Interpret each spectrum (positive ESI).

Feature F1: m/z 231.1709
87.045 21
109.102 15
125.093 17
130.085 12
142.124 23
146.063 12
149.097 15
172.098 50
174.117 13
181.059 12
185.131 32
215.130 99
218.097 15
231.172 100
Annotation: Ion formula probably C11H23N2O3+. The call may need more than this one scan. It comes off at 3.3 min.

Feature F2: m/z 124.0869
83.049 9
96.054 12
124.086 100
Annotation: Ion formula probably C6H10N3+. A better scan would help confirm this. It comes off at 5.3 min.

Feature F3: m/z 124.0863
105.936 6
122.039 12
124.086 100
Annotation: Ion formula probably C6H10N3+. A better scan would help confirm this. It comes off at 5.3 min.

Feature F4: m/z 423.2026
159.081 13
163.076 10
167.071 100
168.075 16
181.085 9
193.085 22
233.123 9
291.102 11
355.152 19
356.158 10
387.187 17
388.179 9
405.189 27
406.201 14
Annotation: Likely formula C22H30O8 ([M+H]+, ion C22H31O8+). (p = 0.80). It comes off at 3.1 min.
Peak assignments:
  405.189: C22H29O7+ (H2O lost)
  291.102: C19H15O3+
  193.085: C11H13O3+
  181.085: C10H13O3+
  167.071: C9H11O3+
  163.076: C10H11O2+
  159.081: C11H11O+
Ranked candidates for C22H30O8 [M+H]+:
  5,5'-Dimethoxysecoisolariciresinol, COc1cc(CC(CO)C(CO)Cc2cc(OC)c(O)c(OC)c2)cc(OC)c1O (0.38)
  none of these (0.62)

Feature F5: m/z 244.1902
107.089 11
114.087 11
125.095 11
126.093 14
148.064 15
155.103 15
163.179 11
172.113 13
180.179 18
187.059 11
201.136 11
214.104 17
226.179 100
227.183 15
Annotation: Ion formula probably C13H26NO3+. It comes off at 4.2 min.

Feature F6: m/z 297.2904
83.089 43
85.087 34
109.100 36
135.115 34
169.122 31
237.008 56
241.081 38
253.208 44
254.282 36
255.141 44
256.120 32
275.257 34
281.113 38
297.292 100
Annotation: Ion formula probably C18H37N2O+. A better scan would help confirm this. Some main peaks are unassigned, so the spectrum may be mixed. It comes off at 5.9 min.

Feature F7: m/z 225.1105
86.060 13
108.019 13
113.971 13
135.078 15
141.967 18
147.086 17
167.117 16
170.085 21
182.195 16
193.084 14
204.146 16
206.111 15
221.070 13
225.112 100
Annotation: Neutral losses: CH4O to 193.084. Small ions: 86.060 C4H8NO+. It comes off at 4.1 min.

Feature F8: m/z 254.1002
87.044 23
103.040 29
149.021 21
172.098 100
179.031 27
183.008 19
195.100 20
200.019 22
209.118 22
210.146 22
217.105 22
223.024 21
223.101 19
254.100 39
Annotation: Ion formula probably C10H17NNaO5+. This ion alone may not settle the call. Some main peaks are unassigned, so the spectrum may be mixed. It comes off at 3.9 min.

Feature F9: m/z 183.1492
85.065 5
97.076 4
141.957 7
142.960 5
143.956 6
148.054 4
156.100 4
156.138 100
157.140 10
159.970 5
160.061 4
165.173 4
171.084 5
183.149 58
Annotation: Likely formula C10H18N2O ([M+H]+, ion C10H19N2O+). A better scan would help confirm this. (p = 0.91). It comes off at 3.4 min.
Peak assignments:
  183.149: C10H19N2O+ (precursor)
  156.138: C9H18NO+ (HCN lost)
  85.065: C5H9O+ (C5H10N2 lost)

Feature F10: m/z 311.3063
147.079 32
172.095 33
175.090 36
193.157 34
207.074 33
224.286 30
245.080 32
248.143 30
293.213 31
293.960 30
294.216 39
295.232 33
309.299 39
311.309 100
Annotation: Ion formula probably C19H39N2O+. A better scan would help confirm this. Some main peaks are unassigned, so the spectrum may be mixed. It comes off at 5.9 min.

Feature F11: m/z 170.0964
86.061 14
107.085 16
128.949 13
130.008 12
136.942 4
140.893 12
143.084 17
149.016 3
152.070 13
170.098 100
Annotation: Composition C12H12N+; not identified further. A better scan would help confirm this. It comes off at 5.5 min.

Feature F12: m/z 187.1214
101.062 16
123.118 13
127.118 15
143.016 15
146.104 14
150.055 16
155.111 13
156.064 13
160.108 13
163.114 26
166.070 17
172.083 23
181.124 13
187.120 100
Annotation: Composition C10H16N2Na+; not identified further. This ion alone may not settle the call. Some main peaks are unassigned, so the spectrum may be mixed. It comes off at 4.4 min.

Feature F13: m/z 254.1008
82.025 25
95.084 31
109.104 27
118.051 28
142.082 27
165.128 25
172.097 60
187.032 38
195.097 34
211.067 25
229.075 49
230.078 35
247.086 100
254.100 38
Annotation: Ion formula probably C10H17NNaO5+. This ion alone may not settle the call. Some main peaks are unassigned, so the spectrum may be mixed. It comes off at 3.7 min.

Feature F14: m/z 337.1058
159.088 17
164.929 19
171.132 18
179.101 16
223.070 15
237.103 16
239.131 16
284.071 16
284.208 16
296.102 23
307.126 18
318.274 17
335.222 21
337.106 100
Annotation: Ion formula probably C18H18NaO5+. This ion alone may not settle the call. Some main peaks are unassigned, so the spectrum may be mixed. It comes off at 5.6 min.

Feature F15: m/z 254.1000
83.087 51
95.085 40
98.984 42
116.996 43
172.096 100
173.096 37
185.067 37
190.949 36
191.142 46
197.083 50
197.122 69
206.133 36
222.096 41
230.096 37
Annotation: Small ions: 83.087 C6H11+. It comes off at 4.6 min.

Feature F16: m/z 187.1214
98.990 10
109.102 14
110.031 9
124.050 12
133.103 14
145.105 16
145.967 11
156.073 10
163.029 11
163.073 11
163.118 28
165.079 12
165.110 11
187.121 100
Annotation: Ion formula probably C10H16N2Na+. This ion alone may not settle the call. It comes off at 4.4 min.

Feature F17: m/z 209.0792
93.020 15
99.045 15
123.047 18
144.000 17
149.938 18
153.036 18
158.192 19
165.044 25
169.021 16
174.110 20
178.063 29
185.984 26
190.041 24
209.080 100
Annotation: Ion formula probably C9H14NaO4+. This ion alone may not settle the call. Some main peaks are unassigned, so the spectrum may be mixed. It comes off at 2.4 min.

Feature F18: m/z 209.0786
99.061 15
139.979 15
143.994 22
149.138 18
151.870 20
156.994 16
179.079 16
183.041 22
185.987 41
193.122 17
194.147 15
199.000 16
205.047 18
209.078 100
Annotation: Ion formula probably C9H14NaO4+. This ion alone may not settle the call. Some main peaks are unassigned, so the spectrum may be mixed. It comes off at 2.4 min.

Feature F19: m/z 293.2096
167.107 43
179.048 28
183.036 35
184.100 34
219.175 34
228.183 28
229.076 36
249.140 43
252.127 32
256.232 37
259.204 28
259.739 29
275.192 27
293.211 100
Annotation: Ion formula probably C16H30NaO3+. This ion alone may not settle the call. It comes off at 6.0 min.

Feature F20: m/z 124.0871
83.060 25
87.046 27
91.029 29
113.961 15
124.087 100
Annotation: Ion formula probably C6H10N3+. It comes off at 4.5 min.

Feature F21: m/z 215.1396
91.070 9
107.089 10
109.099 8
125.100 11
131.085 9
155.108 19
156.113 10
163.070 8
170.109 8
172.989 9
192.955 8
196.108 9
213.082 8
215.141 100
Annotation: Ion formula probably C10H19N2O3+. The call may need more than this one scan. It comes off at 2.3 min.

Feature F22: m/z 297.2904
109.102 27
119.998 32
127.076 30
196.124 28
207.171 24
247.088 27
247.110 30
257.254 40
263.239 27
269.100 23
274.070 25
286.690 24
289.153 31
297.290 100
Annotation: Ion formula probably C18H37N2O+. A better scan would help confirm this. Some main peaks are unassigned, so the spectrum may be mixed. It comes off at 5.8 min.

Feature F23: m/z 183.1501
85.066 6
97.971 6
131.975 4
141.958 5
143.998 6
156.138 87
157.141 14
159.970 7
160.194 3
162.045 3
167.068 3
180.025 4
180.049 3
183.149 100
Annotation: Likely formula C10H18N2O ([M+H]+, ion C10H19N2O+). A better scan would help confirm this. (p = 0.92). It comes off at 3.4 min.
Peak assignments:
  183.149: C10H19N2O+ (precursor)
  156.138: C9H18NO+ (HCN lost)
  85.066: C5H9O+ (C5H10N2 lost)

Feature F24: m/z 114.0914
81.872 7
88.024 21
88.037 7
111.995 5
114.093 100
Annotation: Ion formula probably C6H12NO+. It comes off at 3.4 min.

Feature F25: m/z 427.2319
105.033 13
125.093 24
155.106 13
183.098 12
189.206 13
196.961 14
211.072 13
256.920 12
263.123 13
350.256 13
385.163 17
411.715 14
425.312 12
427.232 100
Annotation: Ion formula probably C20H36NaO8+. This ion alone may not settle the call. It comes off at 4.3 min.

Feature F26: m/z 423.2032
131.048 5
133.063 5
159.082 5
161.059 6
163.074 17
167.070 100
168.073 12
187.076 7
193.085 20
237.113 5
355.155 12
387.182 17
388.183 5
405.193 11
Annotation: [M+H]+ of C22H30O8; best candidate, uncertain: 5,5'-Dimethoxysecoisolariciresinol, COc1cc(CC(CO)C(CO)Cc2cc(OC)c(O)c(OC)c2)cc(OC)c1O. (p = 0.56). It comes off at 3.1 min.
Peak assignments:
  405.193: C22H29O7+ (H2O lost)
  387.182: C22H27O6+ (2 H2O lost)
  355.155: C21H23O5+ (CH8O3 lost)
  237.113: C13H17O4+
  193.085: C11H13O3+
  187.076: C12H11O2+
  167.070: C9H11O3+
  161.059: C10H9O2+
  159.082: C11H11O+
  131.048: C9H7O+
Ranked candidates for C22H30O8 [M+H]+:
  5,5'-Dimethoxysecoisolariciresinol, COc1cc(CC(CO)C(CO)Cc2cc(OC)c(O)c(OC)c2)cc(OC)c1O (0.56)
  none of these (0.44)

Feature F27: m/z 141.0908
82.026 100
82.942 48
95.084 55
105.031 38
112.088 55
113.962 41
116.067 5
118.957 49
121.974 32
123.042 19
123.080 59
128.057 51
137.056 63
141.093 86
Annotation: Neutral losses: H2O to 123.080, CH2O2 to 95.084. It comes off at 3.2 min.

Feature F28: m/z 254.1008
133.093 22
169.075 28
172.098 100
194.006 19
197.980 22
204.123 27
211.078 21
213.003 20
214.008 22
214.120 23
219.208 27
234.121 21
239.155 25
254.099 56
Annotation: Unknown. It comes off at 4.5 min.

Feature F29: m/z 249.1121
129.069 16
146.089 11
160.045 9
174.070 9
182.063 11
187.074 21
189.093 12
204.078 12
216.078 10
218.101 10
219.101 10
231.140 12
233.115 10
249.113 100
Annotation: Ion formula probably C14H17O4+. It comes off at 3.0 min.

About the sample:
Species: Homo sapiens
Mass spectrometer: maXis
Preparation in this study: Skin swabs extracted; C18 reversed-phase LC-MS/MS, positive mode, maXis qTOF.
Run details: method: C18 reversed-phase, positive mode, maXis; material: skin swab
Data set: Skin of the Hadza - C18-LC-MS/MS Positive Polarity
